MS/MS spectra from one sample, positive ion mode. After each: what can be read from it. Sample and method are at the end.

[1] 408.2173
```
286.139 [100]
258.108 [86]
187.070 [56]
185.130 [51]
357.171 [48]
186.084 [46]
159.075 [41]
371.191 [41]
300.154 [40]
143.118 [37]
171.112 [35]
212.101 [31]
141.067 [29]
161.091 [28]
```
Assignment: Fragments with one fitting formula: 143.118 C7H15N2O+. It comes off at 3.6 min.

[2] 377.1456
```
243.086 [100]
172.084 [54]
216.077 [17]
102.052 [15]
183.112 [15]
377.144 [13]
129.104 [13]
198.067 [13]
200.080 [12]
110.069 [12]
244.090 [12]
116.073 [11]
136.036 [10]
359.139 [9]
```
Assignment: [M+H]+ of C17H20N4O6; best candidate, uncertain: Riboflavin, Cc1cc2nc3c(=O)[nH]c(=O)nc-3n(CC(O)C(O)C(O)CO)c2cc1C. Likely class: Pteridines and derivatives. It comes off at 3.2 min.
Ranked candidates for C17H20N4O6 [M+H]+: 0.58 Riboflavin, Cc1cc2nc3c(=O)[nH]c(=O)nc-3n(CC(O)C(O)C(O)CO)c2cc1C; 0.10 Cc1ccc2c(nc3c(=O)[nH]c(=O)nc-3n2CC(O)C(O)C(O)CO)c1C; 0.32 something else
Assigned peaks: 198.067 C11H8N3O+; 200.080 C8H12N2O4+•; 216.077 C11H10N3O2+; 243.086 C11H15O6+; 377.144 C17H21N4O6+ precursor

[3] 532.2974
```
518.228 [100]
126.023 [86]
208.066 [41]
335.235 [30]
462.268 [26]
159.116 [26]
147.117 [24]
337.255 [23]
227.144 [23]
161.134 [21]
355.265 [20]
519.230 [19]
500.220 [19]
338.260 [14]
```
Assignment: Fragments with one fitting formula: 159.116 C12H15+, 147.117 C11H15+. It comes off at 3.8 min.

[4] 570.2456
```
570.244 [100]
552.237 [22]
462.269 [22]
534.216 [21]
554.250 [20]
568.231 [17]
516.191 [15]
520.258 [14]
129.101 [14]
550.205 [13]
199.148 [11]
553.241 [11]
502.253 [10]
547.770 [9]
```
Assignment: Neutral losses: H2O to 552.237. It comes off at 3.8 min.

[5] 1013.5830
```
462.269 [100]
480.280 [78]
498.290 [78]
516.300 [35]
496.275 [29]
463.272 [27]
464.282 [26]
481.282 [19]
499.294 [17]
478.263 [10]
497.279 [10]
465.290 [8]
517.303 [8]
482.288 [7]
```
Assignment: Ion formula probably C52H89N2O13S2+. Another ion of the same compound would help confirm this. It comes off at 4.2 min.

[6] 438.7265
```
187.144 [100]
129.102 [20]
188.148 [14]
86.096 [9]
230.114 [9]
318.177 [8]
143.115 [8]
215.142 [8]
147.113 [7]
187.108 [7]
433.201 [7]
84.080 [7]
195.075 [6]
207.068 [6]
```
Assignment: Fragments with one fitting formula: 86.096 C5H12N+, 84.080 C5H10N+. It comes off at 3.7 min.

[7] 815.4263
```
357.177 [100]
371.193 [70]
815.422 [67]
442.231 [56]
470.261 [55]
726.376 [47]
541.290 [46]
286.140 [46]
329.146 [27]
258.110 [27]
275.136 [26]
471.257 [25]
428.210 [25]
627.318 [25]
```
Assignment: Ion formula probably C34H59N10O13+. It comes off at 3.6 min.
Assigned peaks: 258.110 C11H12N7O+; 726.376 C31H52N9O11+ loss of C3H7NO2; 815.422 C34H59N10O13+ precursor

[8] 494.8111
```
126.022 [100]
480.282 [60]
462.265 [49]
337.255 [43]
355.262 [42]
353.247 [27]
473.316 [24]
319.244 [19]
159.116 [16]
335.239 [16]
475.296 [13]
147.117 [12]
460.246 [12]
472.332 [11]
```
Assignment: Fragments with one fitting formula: 159.116 C12H15+, 147.117 C11H15+. It comes off at 4.1 min.

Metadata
Species: Mus musculus
Acquired on: maXis
Study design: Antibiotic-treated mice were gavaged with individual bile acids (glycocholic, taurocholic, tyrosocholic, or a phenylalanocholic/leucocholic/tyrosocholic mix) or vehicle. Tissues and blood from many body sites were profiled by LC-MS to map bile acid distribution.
Health: healthy
Treatment: gavage of Taurocholic acid
Background: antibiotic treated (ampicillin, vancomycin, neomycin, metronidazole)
Material: jejunum
Extract: methanol-water (7:3)
Method: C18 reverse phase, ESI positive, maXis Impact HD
Project: Antibiotic Mice All Tissue
